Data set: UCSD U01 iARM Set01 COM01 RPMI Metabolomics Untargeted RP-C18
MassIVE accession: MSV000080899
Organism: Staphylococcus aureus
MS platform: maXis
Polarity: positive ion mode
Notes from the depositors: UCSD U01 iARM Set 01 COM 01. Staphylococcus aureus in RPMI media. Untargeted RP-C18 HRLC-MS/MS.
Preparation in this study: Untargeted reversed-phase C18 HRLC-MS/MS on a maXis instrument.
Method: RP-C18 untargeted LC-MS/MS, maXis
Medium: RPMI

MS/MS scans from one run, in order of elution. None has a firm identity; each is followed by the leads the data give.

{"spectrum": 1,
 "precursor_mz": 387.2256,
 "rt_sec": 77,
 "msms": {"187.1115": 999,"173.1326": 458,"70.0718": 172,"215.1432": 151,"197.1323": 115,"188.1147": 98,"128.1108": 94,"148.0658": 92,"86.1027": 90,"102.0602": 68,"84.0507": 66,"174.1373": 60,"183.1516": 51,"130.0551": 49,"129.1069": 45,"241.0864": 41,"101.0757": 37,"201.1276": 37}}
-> Ion formula probably C17H31N4O6+. This spectrum alone may not be enough to confirm it. Confidence 0.65.
Fragment ions: 173.1326 C13H17+; 187.1115 C13H15O+; 197.1323 C15H17+; 215.1432 C15H19O+

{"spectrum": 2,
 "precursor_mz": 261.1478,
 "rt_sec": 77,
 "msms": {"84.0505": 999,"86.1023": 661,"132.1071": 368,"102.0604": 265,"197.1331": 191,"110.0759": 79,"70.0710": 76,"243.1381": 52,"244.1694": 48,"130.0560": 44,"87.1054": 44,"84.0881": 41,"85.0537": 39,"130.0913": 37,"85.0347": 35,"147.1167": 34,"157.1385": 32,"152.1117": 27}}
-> Ion formula probably C11H21N2O5+. This spectrum alone may not be enough to confirm it. Much of the strong signal is not assigned to this ion.

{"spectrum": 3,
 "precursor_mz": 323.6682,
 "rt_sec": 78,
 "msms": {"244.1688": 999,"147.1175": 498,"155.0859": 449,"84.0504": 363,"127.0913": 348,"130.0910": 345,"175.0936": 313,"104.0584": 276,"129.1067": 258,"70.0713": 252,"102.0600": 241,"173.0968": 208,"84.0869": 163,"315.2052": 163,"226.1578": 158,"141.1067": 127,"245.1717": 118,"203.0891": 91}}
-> Not annotated.

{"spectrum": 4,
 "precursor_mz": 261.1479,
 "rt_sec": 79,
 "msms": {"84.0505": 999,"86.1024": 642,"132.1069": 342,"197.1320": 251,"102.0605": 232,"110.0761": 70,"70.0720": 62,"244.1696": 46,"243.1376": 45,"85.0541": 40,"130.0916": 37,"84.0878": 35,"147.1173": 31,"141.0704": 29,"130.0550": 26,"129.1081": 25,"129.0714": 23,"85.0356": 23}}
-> Ion formula probably C11H21N2O5+. This spectrum alone may not be enough to confirm it. Much of the strong signal is not assigned to this ion.

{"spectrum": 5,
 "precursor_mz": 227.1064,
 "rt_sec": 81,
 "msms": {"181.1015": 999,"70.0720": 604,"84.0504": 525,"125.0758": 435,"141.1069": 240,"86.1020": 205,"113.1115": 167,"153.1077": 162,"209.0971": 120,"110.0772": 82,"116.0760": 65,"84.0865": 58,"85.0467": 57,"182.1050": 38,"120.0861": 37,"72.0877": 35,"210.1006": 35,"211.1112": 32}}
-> Mass differences fit H2O to 209.0971, CH2O2 to 181.1015, C3H2O3 to 141.1069.

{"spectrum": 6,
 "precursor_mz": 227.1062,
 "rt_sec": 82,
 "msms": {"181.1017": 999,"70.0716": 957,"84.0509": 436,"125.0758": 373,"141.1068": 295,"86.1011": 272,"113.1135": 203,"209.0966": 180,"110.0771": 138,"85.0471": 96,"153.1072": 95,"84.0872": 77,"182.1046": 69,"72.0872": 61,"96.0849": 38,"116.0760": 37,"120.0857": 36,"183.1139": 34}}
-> Mass differences fit H2O to 209.0966, CH2O2 to 181.1017, C3H2O3 to 141.1068.

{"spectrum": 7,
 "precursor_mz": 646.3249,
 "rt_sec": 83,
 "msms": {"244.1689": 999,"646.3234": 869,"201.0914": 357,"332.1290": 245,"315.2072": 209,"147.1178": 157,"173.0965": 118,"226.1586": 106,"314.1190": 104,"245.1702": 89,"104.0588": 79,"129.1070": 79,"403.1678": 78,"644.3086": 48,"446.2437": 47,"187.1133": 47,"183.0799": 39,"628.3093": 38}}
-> Likely CSCCC(NC(=O)C(C)NC(=O)C(N)CCC(=O)O)C(=O)NC(C)C(=O)N1CCCC1C(=O)NC(CCCCN)C(=O)O or a close isomer (C27H47N7O9S, [M+H]+). Likely class: Polypeptides. Confidence 0.70.
Fragment ions: 147.1178 C11H15+; 173.0965 C12H13O+; 187.1133 C13H15O+; 226.1586 C16H20N+; 244.1689 C16H22NO+; 646.3234 precursor
Candidates for C27H47N7O9S [M+H]+, with the chance of each: CSCCC(NC(=O)C(C)NC(=O)C(N)CCC(=O)O)C(=O)NC(C)C(=O)N1CCCC1C(=O)NC(CCCCN)C(=O)O (0.70); something else (0.30)

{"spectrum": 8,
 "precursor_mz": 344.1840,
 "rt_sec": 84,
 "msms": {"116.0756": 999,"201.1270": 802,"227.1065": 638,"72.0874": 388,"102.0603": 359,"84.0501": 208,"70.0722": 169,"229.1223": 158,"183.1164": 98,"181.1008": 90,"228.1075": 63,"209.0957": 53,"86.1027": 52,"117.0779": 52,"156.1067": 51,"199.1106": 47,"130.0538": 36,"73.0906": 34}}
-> Ion formula probably C15H26N3O6+. Much of the strong signal is not assigned to this ion.

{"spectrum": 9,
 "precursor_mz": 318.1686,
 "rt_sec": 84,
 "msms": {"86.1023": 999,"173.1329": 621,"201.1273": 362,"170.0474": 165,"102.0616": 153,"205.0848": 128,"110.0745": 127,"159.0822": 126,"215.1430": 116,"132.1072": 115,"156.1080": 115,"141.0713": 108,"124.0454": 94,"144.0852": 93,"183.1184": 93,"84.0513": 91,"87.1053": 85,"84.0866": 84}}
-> Ion formula probably C13H24N3O6+. This spectrum alone may not be enough to confirm it. Much of the strong signal is not assigned to this ion.

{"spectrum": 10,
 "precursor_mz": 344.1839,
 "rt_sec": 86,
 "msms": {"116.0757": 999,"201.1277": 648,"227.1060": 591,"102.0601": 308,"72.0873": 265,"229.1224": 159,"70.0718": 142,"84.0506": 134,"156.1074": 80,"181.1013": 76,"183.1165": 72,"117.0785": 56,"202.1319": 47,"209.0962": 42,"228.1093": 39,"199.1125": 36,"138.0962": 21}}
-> Ion formula probably C15H26N3O6+. Much of the strong signal is not assigned to this ion.

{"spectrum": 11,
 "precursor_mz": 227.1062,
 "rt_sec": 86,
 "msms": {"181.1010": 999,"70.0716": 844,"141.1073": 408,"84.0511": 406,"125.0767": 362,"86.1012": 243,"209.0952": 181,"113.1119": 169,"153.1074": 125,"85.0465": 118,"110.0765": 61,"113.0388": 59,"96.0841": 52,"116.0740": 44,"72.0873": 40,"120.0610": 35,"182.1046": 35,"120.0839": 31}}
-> Mass differences fit H2O to 209.0952, CH2O2 to 181.1010.

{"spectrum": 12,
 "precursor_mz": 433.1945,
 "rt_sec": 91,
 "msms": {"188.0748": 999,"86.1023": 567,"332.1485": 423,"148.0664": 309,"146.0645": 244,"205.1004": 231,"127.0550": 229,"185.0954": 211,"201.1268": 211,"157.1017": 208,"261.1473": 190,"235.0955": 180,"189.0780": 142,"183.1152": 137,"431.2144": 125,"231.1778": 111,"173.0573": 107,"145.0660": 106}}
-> By mass alone: 157.1017 C12H13+, 127.0550 C10H7+.

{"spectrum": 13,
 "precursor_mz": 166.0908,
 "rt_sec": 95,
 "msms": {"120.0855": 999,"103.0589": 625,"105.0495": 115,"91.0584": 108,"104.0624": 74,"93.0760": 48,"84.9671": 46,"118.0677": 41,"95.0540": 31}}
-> Ranked ion formulas (unconfirmed): C6H16NO2S+ (score 0.55, explains 66%). If right, neutral C6H15NO2S, [M+H]+. Assuming C6H16NO2S+: fragment formulas: 120.0855 C5H14NS+, 118.0677 C5H12NS+, 103.0589 C5H11S+, 91.0584 C4H11S+. Mass differences fit CH2O2 to 120.0855, C2H5NO2 to 91.0584.

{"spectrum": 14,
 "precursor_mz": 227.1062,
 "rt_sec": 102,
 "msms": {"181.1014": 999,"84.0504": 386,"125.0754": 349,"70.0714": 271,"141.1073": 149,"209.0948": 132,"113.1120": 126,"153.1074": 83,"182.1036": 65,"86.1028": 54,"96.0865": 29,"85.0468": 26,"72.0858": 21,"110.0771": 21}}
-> Mass differences fit H2O to 209.0948, CH2O2 to 181.1014.

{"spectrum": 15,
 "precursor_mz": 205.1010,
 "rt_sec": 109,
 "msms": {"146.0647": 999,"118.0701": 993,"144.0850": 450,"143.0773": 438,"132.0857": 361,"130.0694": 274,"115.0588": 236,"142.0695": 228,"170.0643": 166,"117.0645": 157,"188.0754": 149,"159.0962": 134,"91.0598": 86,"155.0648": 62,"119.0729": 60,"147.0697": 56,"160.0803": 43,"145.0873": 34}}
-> Ranked ion formulas (unconfirmed): C8H17N2O2S+ (score 0.90, explains 92%). If right, neutral C8H16N2O2S, [M+H]+. Assuming C8H17N2O2S+: main product ions: 188.0754 C8H14NO2S+, 170.0643 C8H12NOS+, 160.0803 C7H14NOS+, 159.0962 C7H15N2S+, 155.0648 C7H11N2S+, 146.0647 C6H12NOS+, 144.0850 C7H14NS+, 142.0695 C7H12NS+, 132.0857 C6H14NS+, 130.0694 C6H12NS+, 118.0701 C5H12NS+, 117.0645 C4H9N2O2+, 115.0588 C6H11S+. Mass differences fit NH3 to 188.0754, H2O + NH3 to 170.0643, CH2O2 to 159.0962, C2H5NO2 to 130.0694.

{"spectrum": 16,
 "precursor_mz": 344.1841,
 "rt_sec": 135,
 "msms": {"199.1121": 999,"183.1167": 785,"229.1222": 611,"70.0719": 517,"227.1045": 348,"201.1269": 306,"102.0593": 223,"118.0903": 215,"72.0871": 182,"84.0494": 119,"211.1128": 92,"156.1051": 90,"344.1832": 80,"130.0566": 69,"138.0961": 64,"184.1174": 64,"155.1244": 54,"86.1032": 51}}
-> Ion formula probably C15H26N3O6+. This spectrum alone may not be enough to confirm it. Confidence 0.72.
Fragment ions: 183.1167 C14H15+; 199.1121 C14H15O+; 201.1269 C14H17O+; 227.1045 C10H15N2O4+; 344.1832 precursor
Candidates for C15H25N3O6 [M+H]+, with the chance of each: Val-Glu-Pro, CC(C)C(N)C(=O)NC(CCC(=O)O)C(=O)N1CCCC1C(=O)O (0.40); Glu-Val-Pro, CC(C)C(NC(=O)C(N)CCC(=O)O)C(=O)N1CCCC1C(=O)O (0.04); something else (0.56)

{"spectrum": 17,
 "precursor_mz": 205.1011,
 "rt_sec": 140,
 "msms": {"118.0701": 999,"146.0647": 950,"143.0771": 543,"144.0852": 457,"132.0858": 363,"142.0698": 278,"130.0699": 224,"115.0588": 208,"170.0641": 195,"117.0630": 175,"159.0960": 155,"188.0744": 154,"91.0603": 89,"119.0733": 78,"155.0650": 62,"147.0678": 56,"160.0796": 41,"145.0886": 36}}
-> Ranked ion formulas (unconfirmed): C8H17N2O2S+ (score 0.90, explains 85%). If right, neutral C8H16N2O2S, [M+H]+. Assuming C8H17N2O2S+: assigned ions: 188.0744 C8H14NO2S+, 170.0641 C8H12NOS+, 160.0796 C7H14NOS+, 159.0960 C7H15N2S+, 155.0650 C7H11N2S+, 146.0647 C6H12NOS+, 144.0852 C7H14NS+, 142.0698 C7H12NS+, 132.0858 C6H14NS+, 130.0699 C6H12NS+, 118.0701 C5H12NS+, 115.0588 C6H11S+. Mass differences fit NH3 to 188.0744, H2O + NH3 to 170.0641, CH2O2 to 159.0960, C2H5NO2 to 130.0699.

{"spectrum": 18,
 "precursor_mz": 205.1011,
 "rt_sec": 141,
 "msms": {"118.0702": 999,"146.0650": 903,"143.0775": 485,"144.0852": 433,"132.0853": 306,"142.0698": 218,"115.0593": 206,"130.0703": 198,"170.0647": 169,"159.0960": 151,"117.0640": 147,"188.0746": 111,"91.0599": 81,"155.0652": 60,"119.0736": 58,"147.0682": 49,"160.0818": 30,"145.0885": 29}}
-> Ranked ion formulas (unconfirmed): C8H17N2O2S+ (score 0.87, explains 84%). If right, neutral C8H16N2O2S, [M+H]+. Assuming C8H17N2O2S+: peaks explained: 188.0746 C8H14NO2S+, 170.0647 C8H12NOS+, 159.0960 C7H15N2S+, 155.0652 C7H11N2S+, 146.0650 C6H12NOS+, 144.0852 C7H14NS+, 142.0698 C7H12NS+, 132.0853 C6H14NS+, 130.0703 C6H12NS+, 118.0702 C5H12NS+, 115.0593 C6H11S+. Mass differences fit NH3 to 188.0746, H2O + NH3 to 170.0647, CH2O2 to 159.0960.

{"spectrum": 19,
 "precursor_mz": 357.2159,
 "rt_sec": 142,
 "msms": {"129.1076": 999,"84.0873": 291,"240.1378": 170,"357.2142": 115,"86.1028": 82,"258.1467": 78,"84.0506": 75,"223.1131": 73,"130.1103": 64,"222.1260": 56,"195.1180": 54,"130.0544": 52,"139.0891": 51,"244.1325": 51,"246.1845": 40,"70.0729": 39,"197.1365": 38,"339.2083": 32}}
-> Ion formula probably C16H29N4O5+. This spectrum alone may not be enough to confirm it. Much of the strong signal is not assigned to this ion.

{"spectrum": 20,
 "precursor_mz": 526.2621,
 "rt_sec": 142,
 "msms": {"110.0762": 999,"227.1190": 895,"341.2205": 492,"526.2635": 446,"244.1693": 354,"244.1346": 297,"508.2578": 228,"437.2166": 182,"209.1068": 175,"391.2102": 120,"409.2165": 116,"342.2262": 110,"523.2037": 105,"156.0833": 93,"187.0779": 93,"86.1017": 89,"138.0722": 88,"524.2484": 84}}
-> Ion formula C22H36N7O8+; adduct and structure open. Likely class: Polypeptides. A better scan would help confirm this. Confidence 0.93.
Fragment ions: 209.1068 C14H13N2+; 227.1190 C14H15N2O+; 244.1693 C16H22NO+; 437.2166 C19H29N6O6+ (C3H7NO2 lost); 526.2635 precursor

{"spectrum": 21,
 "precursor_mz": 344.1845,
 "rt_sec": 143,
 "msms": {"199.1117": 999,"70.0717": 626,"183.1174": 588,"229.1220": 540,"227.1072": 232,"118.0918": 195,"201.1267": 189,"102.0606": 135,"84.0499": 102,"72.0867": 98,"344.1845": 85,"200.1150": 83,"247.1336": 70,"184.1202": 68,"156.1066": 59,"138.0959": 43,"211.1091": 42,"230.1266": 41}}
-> Ion formula probably C15H26N3O6+. This spectrum alone may not be enough to confirm it. Confidence 0.76.
Fragment ions: 183.1174 C14H15+; 199.1117 C14H15O+; 201.1267 C14H17O+; 211.1091 C10H15N2O3+; 344.1845 precursor
Candidates for C15H25N3O6 [M+H]+, with the chance of each: Val-Glu-Pro, CC(C)C(N)C(=O)NC(CCC(=O)O)C(=O)N1CCCC1C(=O)O (0.45); Glu-Val-Pro, CC(C)C(NC(=O)C(N)CCC(=O)O)C(=O)N1CCCC1C(=O)O (0.05); something else (0.50)

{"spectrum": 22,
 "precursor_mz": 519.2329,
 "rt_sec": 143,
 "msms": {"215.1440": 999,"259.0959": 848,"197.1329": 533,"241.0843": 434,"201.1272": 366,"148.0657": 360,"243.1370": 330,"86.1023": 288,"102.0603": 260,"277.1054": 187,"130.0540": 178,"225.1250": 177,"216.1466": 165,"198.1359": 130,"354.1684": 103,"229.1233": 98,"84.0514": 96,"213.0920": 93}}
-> Ion C21H35N4O11+, likely [M+H]+ of C21H34N4O11; structure open. Likely class: Polypeptides. A better scan would help confirm this. Confidence 0.93.
Fragment ions: 197.1329 C15H17+; 201.1272 C14H17O+; 213.0920 C14H13O2+; 215.1440 C15H19O+; 225.1250 C11H17N2O3+; 229.1233 C15H17O2+; 243.1370 C16H19O2+; 354.1684 C16H24N3O6+
Candidates for C21H34N4O11 [M+H]+, with the chance of each: CC(C)CC(NC(=O)C(N)CCC(=O)O)C(=O)NC(CCC(=O)O)C(=O)NC(CCC(=O)O)C(=O)O (in silico) (0.13); something else (0.87)

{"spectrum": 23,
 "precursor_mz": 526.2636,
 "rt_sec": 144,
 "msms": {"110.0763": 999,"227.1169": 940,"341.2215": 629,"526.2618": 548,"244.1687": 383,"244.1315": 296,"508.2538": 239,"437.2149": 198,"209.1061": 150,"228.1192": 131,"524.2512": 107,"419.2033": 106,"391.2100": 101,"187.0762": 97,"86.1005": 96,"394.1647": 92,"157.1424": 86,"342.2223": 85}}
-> Ion formula C22H36N7O8+; adduct and structure open. Likely class: Polypeptides. A better scan would help confirm this. Confidence 0.93.
Fragment ions: 187.0762 C12H11O2+; 209.1061 C14H13N2+; 227.1169 C14H15N2O+; 244.1687 C16H22NO+; 419.2033 C19H27N6O5+; 437.2149 C19H29N6O6+ (C3H7NO2 lost); 508.2538 C22H34N7O7+ (H2O lost); 526.2618 precursor

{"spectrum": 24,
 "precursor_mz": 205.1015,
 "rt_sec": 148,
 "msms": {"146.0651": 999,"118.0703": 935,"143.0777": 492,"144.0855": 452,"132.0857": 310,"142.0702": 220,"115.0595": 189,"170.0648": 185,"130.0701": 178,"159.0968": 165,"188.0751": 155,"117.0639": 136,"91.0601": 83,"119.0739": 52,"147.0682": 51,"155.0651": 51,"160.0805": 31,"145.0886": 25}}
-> Ranked ion formulas (unconfirmed): C8H17N2O2S+ (score 0.90, explains 81%). If right, neutral C8H16N2O2S, [M+H]+. Assuming C8H17N2O2S+: fragments: 188.0751 C8H14NO2S+, 170.0648 C8H12NOS+, 159.0968 C7H15N2S+, 155.0651 C7H11N2S+, 146.0651 C6H12NOS+, 144.0855 C7H14NS+, 142.0702 C7H12NS+, 132.0857 C6H14NS+, 130.0701 C6H12NS+, 118.0703 C5H12NS+. Mass differences fit NH3 to 188.0751, H2O + NH3 to 170.0648, CH2O2 to 159.0968, C2H5NO2 to 130.0701.

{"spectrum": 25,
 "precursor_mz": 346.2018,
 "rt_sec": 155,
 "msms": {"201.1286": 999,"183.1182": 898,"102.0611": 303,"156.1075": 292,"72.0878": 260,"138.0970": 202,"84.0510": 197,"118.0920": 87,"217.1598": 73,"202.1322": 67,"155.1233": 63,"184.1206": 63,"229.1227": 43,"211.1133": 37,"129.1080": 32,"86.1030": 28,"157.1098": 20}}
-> Ion formula probably C15H28N3O6+. This spectrum alone may not be enough to confirm it. Confidence 0.71.
Fragment ions: 183.1182 C14H15+; 201.1286 C14H17O+
Candidates for C15H27N3O6 [M+H]+, with the chance of each: Leu-Val-Asp, CC(C)CC(N)C(=O)NC(C(=O)NC(CC(=O)O)C(=O)O)C(C)C (0.24); Ile-Val-Asp, CCC(C)C(N)C(=O)NC(C(=O)NC(CC(=O)O)C(=O)O)C(C)C (0.06); something else (0.70)
